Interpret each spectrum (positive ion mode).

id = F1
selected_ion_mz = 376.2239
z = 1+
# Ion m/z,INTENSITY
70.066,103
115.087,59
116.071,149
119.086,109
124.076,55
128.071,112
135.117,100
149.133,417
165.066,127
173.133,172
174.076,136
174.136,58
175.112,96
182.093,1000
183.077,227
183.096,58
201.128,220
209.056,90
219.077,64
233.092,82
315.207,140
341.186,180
Low-mass fragments fit 149.133 C11H17+, 119.086 C9H11+, 116.071 C5H10NO2+, 115.087 C5H11N2O+, 70.066 C4H8N+. tR 1916 s.

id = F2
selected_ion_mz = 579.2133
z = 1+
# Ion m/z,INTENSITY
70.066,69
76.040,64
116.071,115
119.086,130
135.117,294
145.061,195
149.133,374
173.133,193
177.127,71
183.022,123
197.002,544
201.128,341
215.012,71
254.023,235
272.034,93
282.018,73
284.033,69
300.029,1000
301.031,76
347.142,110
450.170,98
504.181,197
Low-mass fragments fit 149.133 C11H17+, 145.061 C5H9N2O3+, 119.086 C9H11+, 116.071 C5H10NO2+, 76.040 C2H6NO2+, 70.066 C4H8N+. tR 1916 s.

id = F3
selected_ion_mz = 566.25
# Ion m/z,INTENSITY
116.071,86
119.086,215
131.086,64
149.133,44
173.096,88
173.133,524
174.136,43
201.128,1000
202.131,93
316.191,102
Low-mass fragments fit 131.086 C10H11+, 119.086 C9H11+, 116.071 C5H10NO2+. tR 1913 s.

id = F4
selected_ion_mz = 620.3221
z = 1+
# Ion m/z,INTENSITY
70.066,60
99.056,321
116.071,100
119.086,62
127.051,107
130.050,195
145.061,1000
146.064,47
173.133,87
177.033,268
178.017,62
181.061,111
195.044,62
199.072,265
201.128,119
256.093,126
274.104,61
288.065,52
Low-mass fragments fit 145.061 C5H9N2O3+, 130.050 C5H8NO3+, 127.051 C5H7N2O2+, 119.086 C9H11+, 116.071 C5H10NO2+, 99.056 C4H7N2O+, 70.066 C4H8N+. tR 1917 s.

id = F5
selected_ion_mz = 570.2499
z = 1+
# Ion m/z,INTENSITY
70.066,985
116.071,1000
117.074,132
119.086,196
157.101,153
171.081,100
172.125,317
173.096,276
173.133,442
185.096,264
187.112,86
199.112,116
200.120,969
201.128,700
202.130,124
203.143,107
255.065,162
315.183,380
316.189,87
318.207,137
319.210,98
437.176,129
Low-mass fragments fit 157.101 C12H13+, 119.086 C9H11+, 116.071 C5H10NO2+, 70.066 C4H8N+. Often a marker: 70.066 (proline immonium); isomers are possible. tR 1907 s.

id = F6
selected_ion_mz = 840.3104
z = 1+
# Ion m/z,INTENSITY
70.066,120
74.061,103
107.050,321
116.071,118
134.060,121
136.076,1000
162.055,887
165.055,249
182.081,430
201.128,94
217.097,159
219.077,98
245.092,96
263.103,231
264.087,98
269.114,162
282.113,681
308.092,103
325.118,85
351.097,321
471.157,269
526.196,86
Low-mass fragments fit 116.071 C5H10NO2+, 107.050 C7H7O+, 74.061 C3H8NO+, 70.066 C4H8N+. tR 1913 s.

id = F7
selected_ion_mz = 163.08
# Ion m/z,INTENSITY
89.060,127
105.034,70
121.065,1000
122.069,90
Low-mass fragments fit 89.060 C4H9O2+. tR 1921 s.

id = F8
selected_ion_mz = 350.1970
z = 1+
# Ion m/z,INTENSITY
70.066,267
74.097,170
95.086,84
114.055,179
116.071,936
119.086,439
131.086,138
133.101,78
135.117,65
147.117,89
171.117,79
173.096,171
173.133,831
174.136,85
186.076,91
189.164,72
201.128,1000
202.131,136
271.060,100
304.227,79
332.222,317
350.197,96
Low-mass fragments fit 171.117 C13H15+, 147.117 C11H15+, 133.101 C10H13+, 131.086 C10H11+, 119.086 C9H11+, 116.071 C5H10NO2+, 114.055 C5H8NO2+, 95.086 C7H11+, 74.097 C4H12N+, 70.066 C4H8N+. Often a marker: 70.066 (proline immonium); isomers are possible. tR 1918 s.

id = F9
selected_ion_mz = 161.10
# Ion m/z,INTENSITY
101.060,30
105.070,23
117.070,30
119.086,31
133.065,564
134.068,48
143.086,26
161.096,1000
Unassigned. tR 1921 s.

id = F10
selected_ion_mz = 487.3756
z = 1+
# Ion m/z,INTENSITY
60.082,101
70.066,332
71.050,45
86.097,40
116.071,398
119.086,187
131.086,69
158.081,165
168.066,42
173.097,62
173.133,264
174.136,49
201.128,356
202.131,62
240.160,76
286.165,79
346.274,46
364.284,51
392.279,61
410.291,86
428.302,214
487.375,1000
Low-mass fragments fit 131.086 C10H11+, 119.086 C9H11+, 116.071 C5H10NO2+, 86.097 C5H12N+, 71.050 C4H7O+, 70.066 C4H8N+, 60.082 C3H10N+. Often a marker: 70.066 (proline immonium); isomers are possible. tR 1919 s.

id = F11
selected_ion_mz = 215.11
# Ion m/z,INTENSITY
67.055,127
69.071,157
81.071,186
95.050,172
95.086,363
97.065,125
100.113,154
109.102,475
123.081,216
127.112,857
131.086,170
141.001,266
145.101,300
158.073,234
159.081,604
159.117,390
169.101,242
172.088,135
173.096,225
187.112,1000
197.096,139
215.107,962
Low-mass fragments fit 109.102 C8H13+, 97.065 C6H9O+, 95.086 C7H11+, 95.050 C6H7O+, 81.071 C6H9+, 69.071 C5H9+, 67.055 C5H7+. tR 1919 s.

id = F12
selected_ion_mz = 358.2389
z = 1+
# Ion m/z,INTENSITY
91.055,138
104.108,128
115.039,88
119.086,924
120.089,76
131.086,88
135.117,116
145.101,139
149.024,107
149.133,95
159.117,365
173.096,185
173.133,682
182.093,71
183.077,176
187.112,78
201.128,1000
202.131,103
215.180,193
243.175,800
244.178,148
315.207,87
Low-mass fragments fit 159.117 C12H15+, 149.133 C11H17+, 145.101 C11H13+, 131.086 C10H11+, 119.086 C9H11+, 115.039 C5H7O3+, 104.108 C5H14NO+, 91.055 C7H7+. tR 1923 s.

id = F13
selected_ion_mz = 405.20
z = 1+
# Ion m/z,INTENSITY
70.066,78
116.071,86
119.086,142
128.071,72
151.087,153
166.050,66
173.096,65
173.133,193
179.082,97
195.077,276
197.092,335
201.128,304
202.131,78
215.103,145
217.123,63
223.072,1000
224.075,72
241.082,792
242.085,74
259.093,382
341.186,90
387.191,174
Low-mass fragments fit 119.086 C9H11+, 116.071 C5H10NO2+, 70.066 C4H8N+. tR 1915 s.

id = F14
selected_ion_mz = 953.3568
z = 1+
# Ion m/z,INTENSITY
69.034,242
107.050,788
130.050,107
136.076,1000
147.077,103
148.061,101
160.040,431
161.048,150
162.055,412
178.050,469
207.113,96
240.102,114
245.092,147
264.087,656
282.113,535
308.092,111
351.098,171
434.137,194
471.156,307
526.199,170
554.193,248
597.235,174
Low-mass fragments fit 147.077 C5H11N2O3+, 130.050 C5H8NO3+, 107.050 C7H7O+, 69.034 C4H5O+. tR 1908 s.

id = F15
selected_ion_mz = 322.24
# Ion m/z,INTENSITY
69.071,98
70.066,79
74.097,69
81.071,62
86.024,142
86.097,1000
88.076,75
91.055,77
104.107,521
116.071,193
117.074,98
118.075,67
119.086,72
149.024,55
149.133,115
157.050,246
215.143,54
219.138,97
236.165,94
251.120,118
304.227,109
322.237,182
Low-mass fragments fit 119.086 C9H11+, 116.071 C5H10NO2+, 104.107 C5H14NO+, 91.055 C7H7+, 88.076 C4H10NO+, 86.097 C5H12N+, 86.024 C3H4NO2+, 81.071 C6H9+, 74.097 C4H12N+, 70.066 C4H8N+, 69.071 C5H9+. Often a marker: 104.107 (choline), 86.097 (leucine or isoleucine immonium); isomers are possible. tR 1914 s.

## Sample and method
Organism or sample type: Aspergillus aculeatus
Mass spectrometer: Q Exactive
Title: FAC-MS A terreus
